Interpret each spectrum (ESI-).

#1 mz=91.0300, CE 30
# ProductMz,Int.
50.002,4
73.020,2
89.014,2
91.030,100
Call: Ion formula C5H3N2-; adduct and structure open. A better scan would help confirm this. Elutes at 6.9 min.

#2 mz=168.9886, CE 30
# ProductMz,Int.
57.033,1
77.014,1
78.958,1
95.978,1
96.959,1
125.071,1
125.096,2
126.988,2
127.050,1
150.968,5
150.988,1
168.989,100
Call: Reads as inorganic or metal-containing ion. A better scan would help confirm this. Elutes at 6.8 min.

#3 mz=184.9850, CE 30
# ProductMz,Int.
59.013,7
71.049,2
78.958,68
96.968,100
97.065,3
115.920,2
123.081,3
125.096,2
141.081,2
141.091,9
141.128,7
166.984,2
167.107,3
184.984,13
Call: Reads as inorganic or metal-containing ion. The spectrum may be mixed. Elutes at 5.5 min.

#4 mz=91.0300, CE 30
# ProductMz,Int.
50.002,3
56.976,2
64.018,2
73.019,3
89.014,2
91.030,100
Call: Ion formula C5H3N2-; adduct and structure open. A better scan would help confirm this. Elutes at 6.8 min.

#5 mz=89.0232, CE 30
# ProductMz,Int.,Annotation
59.013,2,C2H3O2- (loss of CH2O)
60.992,5,CHO3- (loss of C2H4)
71.013,4,C3H3O2- (loss of H2O)
72.948,1,
87.008,3,
89.023,100,precursor
Call: Best ion formula, uncertain: C3H5O3-. Elutes at 6.6 min.
Chance of each structure for C3H6O3 [M-H]-: Dihydroxyacetone, O=C(CO)CO 34%; other 66%

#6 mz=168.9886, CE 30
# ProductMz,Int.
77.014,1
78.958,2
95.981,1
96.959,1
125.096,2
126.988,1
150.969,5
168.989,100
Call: Reads as inorganic or metal-containing ion. A better scan would help confirm this. Elutes at 6.7 min.

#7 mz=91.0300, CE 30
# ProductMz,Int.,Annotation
50.002,4,C3N- (loss of C2H3N)
61.026,1,
64.018,2,C4H2N- (loss of HCN)
73.020,1,
84.882,1,
91.030,100,precursor
Call: Likely formula C5H4N2 ([M-H]-, ion C5H3N2-). A better scan would help confirm this. Elutes at 7.2 min.
Chance of each structure for C5H4N2 [M-H]-: Pyrrole-2-carbonitrile, N#Cc1ccc[nH]1 31%; 1H-pyrrole-3-carbonitrile, N#Cc1cc[nH]c1 5%; pent-2-enedinitrile, N#CC=CCC#N 3%; other 61%

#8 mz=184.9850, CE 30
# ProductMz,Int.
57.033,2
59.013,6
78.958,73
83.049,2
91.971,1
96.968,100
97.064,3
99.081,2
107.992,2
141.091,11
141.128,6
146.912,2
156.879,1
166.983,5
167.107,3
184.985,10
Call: Reads as inorganic or metal-containing ion. The spectrum may be mixed. Elutes at 5.6 min.

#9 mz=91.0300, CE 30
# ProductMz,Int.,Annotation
50.002,3,C3N- (loss of C2H3N)
64.018,2,C4H2N- (loss of HCN)
73.019,2,
89.014,2,
91.030,100,precursor
Call: Best ion formula, uncertain: C5H3N2-. Elutes at 6.0 min.
Chance of each structure for C5H4N2 [M-H]-: Pyrrole-2-carbonitrile, N#Cc1ccc[nH]1 26%; pent-2-enedinitrile, N#CC=CCC#N 6%; 1H-pyrrole-3-carbonitrile, N#Cc1cc[nH]c1 5%; other 63%

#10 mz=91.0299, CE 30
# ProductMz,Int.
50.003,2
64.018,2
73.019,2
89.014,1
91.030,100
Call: Ion formula C5H3N2-; adduct and structure open. A better scan would help confirm this. Elutes at 6.3 min.

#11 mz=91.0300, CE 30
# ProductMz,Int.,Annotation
50.002,4,C3N- (loss of C2H3N)
57.981,1,
64.018,1,C4H2N- (loss of HCN)
73.019,1,
89.014,2,
91.030,100,precursor
Call: Likely formula C5H4N2 ([M-H]-, ion C5H3N2-). A better scan would help confirm this. Elutes at 5.9 min.
Chance of each structure for C5H4N2 [M-H]-: Pyrrole-2-carbonitrile, N#Cc1ccc[nH]1 21%; 1H-pyrrole-3-carbonitrile, N#Cc1cc[nH]c1 9%; other 70%

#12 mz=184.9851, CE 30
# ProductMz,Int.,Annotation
78.958,66,O3P-
96.968,100,H2O4P- (loss of C3H4O3)
97.065,1,
141.091,1,
141.127,1,
166.974,2,
184.985,13,precursor
Call: [M-H]- of C3H7O7P; best candidate, uncertain: 3-phosphoglyceric acid, O=C(O)C(O)COP(=O)(O)O. Elutes at 5.3 min.
Chance of each structure for C3H7O7P [M-H]-: 3-phosphoglyceric acid, O=C(O)C(O)COP(=O)(O)O 59%; 2-phosphoglyceric acid, O=C(O)C(CO)OP(=O)(O)O 22%; phosphono 2,3-dihydroxypropanoate, O=C(OP(=O)(O)O)C(O)CO 3%; other 16%

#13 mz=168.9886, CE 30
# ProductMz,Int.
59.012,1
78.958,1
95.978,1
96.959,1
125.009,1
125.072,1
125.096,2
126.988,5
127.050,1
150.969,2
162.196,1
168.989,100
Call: Reads as inorganic or metal-containing ion. A better scan would help confirm this. Elutes at 7.0 min.

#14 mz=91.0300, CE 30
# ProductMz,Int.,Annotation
50.002,3,C3N- (loss of C2H3N)
64.018,1,C4H2N- (loss of HCN)
73.019,1,
89.014,2,
91.030,100,precursor
Call: Best ion formula, uncertain: C5H3N2-. Elutes at 6.1 min.
Chance of each structure for C5H4N2 [M-H]-: Pyrrole-2-carbonitrile, N#Cc1ccc[nH]1 26%; pent-2-enedinitrile, N#CC=CCC#N 6%; 1H-pyrrole-3-carbonitrile, N#Cc1cc[nH]c1 5%; other 63%

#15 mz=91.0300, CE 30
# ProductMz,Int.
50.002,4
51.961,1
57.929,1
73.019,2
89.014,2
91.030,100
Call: Ion formula C5H3N2-; adduct and structure open. A better scan would help confirm this. Elutes at 6.6 min.

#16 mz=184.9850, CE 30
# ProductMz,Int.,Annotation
59.013,2,
78.958,73,O3P-
96.968,100,H2O4P- (loss of C3H4O3)
141.092,2,
141.128,2,
166.974,2,
184.985,11,precursor
Call: [M-H]- of C3H7O7P; best candidate, uncertain: 3-phosphoglyceric acid, O=C(O)C(O)COP(=O)(O)O. Elutes at 5.1 min.
Chance of each structure for C3H7O7P [M-H]-: 3-phosphoglyceric acid, O=C(O)C(O)COP(=O)(O)O 59%; 2-phosphoglyceric acid, O=C(O)C(CO)OP(=O)(O)O 22%; phosphono 2,3-dihydroxypropanoate, O=C(OP(=O)(O)O)C(O)CO 3%; other 16%

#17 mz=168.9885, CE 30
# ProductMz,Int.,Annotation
71.013,5,C3H3O2- (loss of H3PO4)
77.014,2,
78.958,100,O3P- metaphosphate
78.981,1,
96.959,1,
96.968,11,H2O4P- dihydrogen phosphate
97.065,1,
125.096,1,
150.970,7,
150.989,1,
168.989,81,precursor
Call: [M-H]- of C3H7O6P, probably Glyceraldehyde 3-phosphate, O=CC(O)COP(=O)(O)O. Elutes at 5.0 min.
Chance of each structure for C3H7O6P [M-H]-: Glyceraldehyde 3-phosphate, O=CC(O)COP(=O)(O)O 70%; other 30%

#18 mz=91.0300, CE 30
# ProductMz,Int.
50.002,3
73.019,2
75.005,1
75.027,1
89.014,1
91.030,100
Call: Ion formula C5H3N2-; adduct and structure open. A better scan would help confirm this. Elutes at 7.1 min.

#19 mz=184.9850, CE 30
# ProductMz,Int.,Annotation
78.958,72,O3P-
96.968,100,H2O4P- (loss of C3H4O3)
113.035,3,
141.091,1,
166.974,3,
184.985,13,precursor
Call: [M-H]- of C3H7O7P; best candidate, uncertain: 3-phosphoglyceric acid, O=C(O)C(O)COP(=O)(O)O. Elutes at 5.0 min.
Chance of each structure for C3H7O7P [M-H]-: 3-phosphoglyceric acid, O=C(O)C(O)COP(=O)(O)O 59%; 2-phosphoglyceric acid, O=C(O)C(CO)OP(=O)(O)O 22%; phosphono 2,3-dihydroxypropanoate, O=C(OP(=O)(O)O)C(O)CO 3%; other 16%

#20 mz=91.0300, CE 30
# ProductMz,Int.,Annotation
50.002,3,C3N- (loss of C2H3N)
64.018,2,C4H2N- (loss of HCN)
73.019,2,
89.014,2,
91.030,100,precursor
Call: Best ion formula, uncertain: C5H3N2-. Elutes at 6.2 min.
Chance of each structure for C5H4N2 [M-H]-: Pyrrole-2-carbonitrile, N#Cc1ccc[nH]1 26%; pent-2-enedinitrile, N#CC=CCC#N 6%; 1H-pyrrole-3-carbonitrile, N#Cc1cc[nH]c1 5%; other 63%

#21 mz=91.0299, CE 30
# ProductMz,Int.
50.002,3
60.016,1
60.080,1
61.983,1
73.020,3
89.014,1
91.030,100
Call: Best ion formula, uncertain: C5H3N2-. A better scan would help confirm this. Elutes at 5.1 min.

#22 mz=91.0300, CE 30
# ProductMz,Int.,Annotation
50.002,3,C3N- (loss of C2H3N)
54.033,1,
59.941,1,
64.018,2,C4H2N- (loss of HCN)
73.020,2,
91.030,100,precursor
Call: Likely formula C5H4N2 ([M-H]-, ion C5H3N2-). A better scan would help confirm this. Elutes at 6.4 min.
Chance of each structure for C5H4N2 [M-H]-: Pyrrole-2-carbonitrile, N#Cc1ccc[nH]1 21%; 1H-pyrrole-3-carbonitrile, N#Cc1cc[nH]c1 9%; other 70%

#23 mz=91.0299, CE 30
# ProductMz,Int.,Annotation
50.002,3,C3N- (loss of C2H3N)
64.018,2,C4H2N- (loss of HCN)
73.020,1,
89.014,2,
91.030,100,precursor
Call: Best ion formula, uncertain: C5H3N2-. Elutes at 6.5 min.
Chance of each structure for C5H4N2 [M-H]-: Pyrrole-2-carbonitrile, N#Cc1ccc[nH]1 26%; pent-2-enedinitrile, N#CC=CCC#N 6%; 1H-pyrrole-3-carbonitrile, N#Cc1cc[nH]c1 5%; other 63%

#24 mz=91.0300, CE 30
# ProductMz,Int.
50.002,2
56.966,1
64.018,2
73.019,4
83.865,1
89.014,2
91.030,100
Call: Ion formula C5H3N2-; adduct and structure open. A better scan would help confirm this. Elutes at 7.0 min.

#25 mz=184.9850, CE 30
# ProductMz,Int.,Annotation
59.013,2,
78.958,71,O3P-
96.968,100,H2O4P- (loss of C3H4O3)
115.920,1,
141.091,2,
141.128,2,
166.975,2,
184.985,13,precursor
Call: [M-H]- of C3H7O7P; best candidate, uncertain: 3-phosphoglyceric acid, O=C(O)C(O)COP(=O)(O)O. Elutes at 5.3 min.
Chance of each structure for C3H7O7P [M-H]-: 3-phosphoglyceric acid, O=C(O)C(O)COP(=O)(O)O 59%; 2-phosphoglyceric acid, O=C(O)C(CO)OP(=O)(O)O 22%; phosphono 2,3-dihydroxypropanoate, O=C(OP(=O)(O)O)C(O)CO 3%; other 16%

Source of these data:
Source: Homo sapiens
MS platform: Thermo Q Exactive Plus Orbitrap
Strain: H441
Material: cultured cells
Method: HILIC amide, negative mode, 1,2-13C-glucose labelling
Genotype: wild type
Treatment: KEAP1 inhibitor
Run details: sample source: H441 Human Lung Cancer Cell
Dataset: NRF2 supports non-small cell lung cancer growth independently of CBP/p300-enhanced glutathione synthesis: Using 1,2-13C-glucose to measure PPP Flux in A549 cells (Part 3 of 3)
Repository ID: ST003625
